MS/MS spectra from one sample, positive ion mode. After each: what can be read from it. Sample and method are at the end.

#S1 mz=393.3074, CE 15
105.0701, 6 (C8H9+) | 107.0876, 5 | 110.0723, 28 | 126.0530, 20 (C4H9NNaO2+) | 133.1027, 5 (C10H13+) | 144.0999, 14 | 156.0779, 10 | 159.1188, 7 | 161.1349, 6 | 217.1941, 6 | 268.2626, 69 (C17H34NO+) | 269.2679, 10 | 290.2449, 44 (C17H33NNaO+) | 335.3016, 100 | 336.3043, 27 | 337.2317, 8 | 337.2402, 8 | 393.3081, 45 (precursor)
-> Best ion formula, uncertain: C21H42N2NaO3+. A better scan would help confirm this. Confidence 0.77. Observed at 12.1 min.

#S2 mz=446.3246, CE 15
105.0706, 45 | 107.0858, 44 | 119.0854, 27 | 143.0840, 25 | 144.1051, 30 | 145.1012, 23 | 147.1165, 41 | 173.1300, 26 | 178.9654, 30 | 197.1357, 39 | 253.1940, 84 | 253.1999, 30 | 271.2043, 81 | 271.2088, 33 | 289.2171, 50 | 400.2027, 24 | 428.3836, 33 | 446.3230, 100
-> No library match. No formula scored well. Small ions: 145.1012 C11H13+, 119.0854 C9H11+, 107.0858 C8H11+, 105.0706 C8H9+. Observed at 12.1 min.

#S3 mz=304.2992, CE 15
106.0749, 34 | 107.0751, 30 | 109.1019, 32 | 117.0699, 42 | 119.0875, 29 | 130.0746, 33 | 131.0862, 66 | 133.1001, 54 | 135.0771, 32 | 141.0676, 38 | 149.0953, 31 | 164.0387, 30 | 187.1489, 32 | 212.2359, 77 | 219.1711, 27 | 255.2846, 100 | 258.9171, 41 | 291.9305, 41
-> Best ion formula, uncertain: C21H38N+. Some main peaks are unassigned, so the spectrum may be mixed. Observed at 12.2 min.

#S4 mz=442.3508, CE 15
103.0392, 1 (C4H7O3+) | 105.0704, 1 (C8H9+) | 107.0857, 1 (C8H11+) | 109.1013, 1 (C8H13+) | 119.0856, 1 (C9H11+) | 123.1171, 1 (C9H15+) | 129.0785, 1 | 133.1020, 1 (C10H13+) | 144.1020, 9 (C7H14NO2+) | 145.0496, 1 (C6H9O4+) | 147.1171, 1 (C11H15+) | 149.1329, 1 (C11H17+) | 162.1129, 1 (C7H16NO3+) | 204.1244, 1 (C9H18NO4+) | 245.2258, 1 | 263.2361, 1 (C18H31O+) | 442.3510, 100 (precursor)
-> A weak lead: CAR 18:1;O, C25H47NO5, [M+H]+. Confidence 0.52. Observed at 12.2 min.

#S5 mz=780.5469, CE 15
124.9996, 2 | 146.9821, 12 (C2H5NaO4P+) | 184.0731, 33 | 441.2353, 2 | 465.2339, 4 | 502.3282, 1 | 575.5002, 18 | 576.5047, 9 | 577.4991, 1 | 577.5125, 2 | 597.4816, 53 | 598.4850, 21 | 599.4894, 5 | 721.4750, 39 (C39H71NaO8P+ (C3H9N lost)) | 722.4781, 22 (C38H70NNaO8P+ (C4H10 lost)) | 723.4780, 4 | 780.5469, 100 (precursor)
-> Likely formula C42H80NO8P ([M+Na]+, ion C42H80NNaO8P+). Likely class: Glycerophospholipids. Confidence 0.73. Observed at 12.2 min.

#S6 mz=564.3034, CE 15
104.1073, 33 (C5H14NO+) | 105.0687, 2 | 125.0019, 4 | 131.0875, 4 | 146.9783, 3 | 146.9822, 7 (C2H5NaO4P+) | 184.0734, 23 | 381.2419, 6 | 461.2037, 4 | 505.2304, 100 (C25H39NaO7P+ (C3H9N lost)) | 506.2322, 23 | 506.2466, 4 | 507.2371, 6 | 564.3030, 10 (precursor)
-> Probably LPC 20:5, C28H48NO7P, as [M+Na]+. Confidence 0.72. Observed at 12.2 min.

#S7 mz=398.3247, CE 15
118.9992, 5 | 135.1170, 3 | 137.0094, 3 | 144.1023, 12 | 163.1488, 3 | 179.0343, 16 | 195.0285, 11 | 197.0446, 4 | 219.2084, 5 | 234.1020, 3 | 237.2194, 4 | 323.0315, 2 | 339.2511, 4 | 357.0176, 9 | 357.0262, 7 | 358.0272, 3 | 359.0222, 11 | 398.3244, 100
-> Best ion formula, uncertain: C23H44NO4+. Observed at 12.2 min.

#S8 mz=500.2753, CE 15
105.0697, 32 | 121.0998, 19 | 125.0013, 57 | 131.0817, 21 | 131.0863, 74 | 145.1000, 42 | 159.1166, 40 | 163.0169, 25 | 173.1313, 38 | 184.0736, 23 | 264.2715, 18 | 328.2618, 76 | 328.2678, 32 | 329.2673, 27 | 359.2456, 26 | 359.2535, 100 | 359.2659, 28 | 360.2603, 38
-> Composition C25H43NO7P+; not identified further. Observed at 12.3 min.

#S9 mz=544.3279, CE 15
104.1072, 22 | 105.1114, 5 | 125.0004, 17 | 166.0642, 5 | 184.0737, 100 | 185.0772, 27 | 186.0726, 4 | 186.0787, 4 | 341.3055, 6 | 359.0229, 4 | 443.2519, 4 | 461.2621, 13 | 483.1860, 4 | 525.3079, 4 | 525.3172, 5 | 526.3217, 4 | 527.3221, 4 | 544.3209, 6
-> Probably LPC 20:5, C28H48NO7P, as [M+H]+. What was isolated is the M+2 isotope of that ion. Confidence 0.77. Observed at 12.3 min.

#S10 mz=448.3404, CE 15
107.0860, 2 | 109.1010, 4 (C8H13+) | 119.0861, 4 | 121.1039, 4 | 131.0858, 3 | 135.1164, 6 (C10H15+) | 144.1032, 3 | 147.1178, 2 | 165.0495, 4 | 208.9776, 3 | 237.2182, 3 | 280.2618, 13 | 311.2568, 100 (C19H35O3+) | 448.3401, 35 (precursor)
-> Composition C27H46NO4+; not identified further. A better scan would help confirm this. Confidence 0.98. Observed at 12.4 min.

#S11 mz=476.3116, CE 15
105.0705, 7 (C8H9+) | 107.0861, 4 (C8H11+) | 119.0854, 5 (C9H11+) | 121.1004, 5 (C9H13+) | 125.0003, 12 (C2H6O4P+) | 126.0221, 5 | 133.1026, 5 (C10H13+) | 159.1139, 4 | 163.0154, 20 (C5H8O4P+) | 173.1326, 3 (C13H17+) | 181.0262, 4 (C5H10O5P+) | 184.0742, 6 (C5H15NO4P+) | 215.1793, 4 (C16H23+) | 229.1955, 3 (C17H25+) | 337.2718, 5 | 337.2792, 4 | 417.2387, 17 (C21H38O6P+ (C3H9N lost)) | 476.3113, 100 (precursor)
-> Best ion formula, uncertain: C24H47NO6P+. Confidence 0.67. Observed at 12.4 min.

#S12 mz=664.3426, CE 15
119.0868, 6 (C9H11+) | 122.0607, 22 (C7H8NO+) | 140.0708, 27 (C7H10NO2+) | 152.0707, 7 (C8H10NO2+) | 170.0818, 12 (C8H12NO3+) | 188.0918, 57 (C8H14NO4+) | 220.0368, 19 (C7H11NO5P+) | 269.2261, 6 (C20H29+) | 276.0642, 11 (C10H15NO6P+) | 361.2724, 74 (C23H37O3+) | 362.2740, 16 | 562.2908, 59 | 563.2974, 14 (C27H48O10P+) | 580.3023, 100 | 581.3054, 30 | 582.3094, 7 | 610.3118, 21 | 628.3187, 8
-> Likely formula C31H54NO12P ([M+H]+, ion C31H55NO12P+). Confidence 0.80. Observed at 12.4 min.
Chance of each structure for C31H54NO12P [M+H]+: CCCCCC=CCC=CCC=CCC=CCCCC(=O)OC(CO)COP(=O)(O)OCCNCC1(O)OCC(O)C(O)C1O (in silico) 13%; CCCCCC=CCC=CCC=CCC=CCCCC(=O)OCC(O)COP(=O)(O)OCCNCC1(O)OCC(O)C(O)C1O (in silico) 6%; something else 81%

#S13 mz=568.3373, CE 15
125.0003, 9 (C2H6O4P+) | 184.0734, 100 (C5H15NO4P+) | 185.0771, 5 | 568.3369, 2 (precursor)
-> Probably LPC 22:6, C30H50NO7P, as [M+H]+. Confidence 0.83. Observed at 12.5 min.

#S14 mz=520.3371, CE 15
125.0003, 9 (C2H6O4P+) | 184.0733, 100 (C5H15NO4P+) | 185.0768, 5
-> Probably LPC 18:2, C26H50NO7P, as [M+H]+. Confidence 0.84. Observed at 12.5 min.

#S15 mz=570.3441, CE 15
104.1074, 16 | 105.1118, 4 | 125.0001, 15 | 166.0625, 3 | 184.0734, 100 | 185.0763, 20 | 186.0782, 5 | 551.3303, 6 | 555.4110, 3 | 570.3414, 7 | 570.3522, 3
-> Best ion formula, uncertain: C30H51NO7P+. What was isolated is the M+2 isotope of that ion. Confidence 0.53. Observed at 12.6 min.

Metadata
MS platform: Waters SYNAPT G2-S
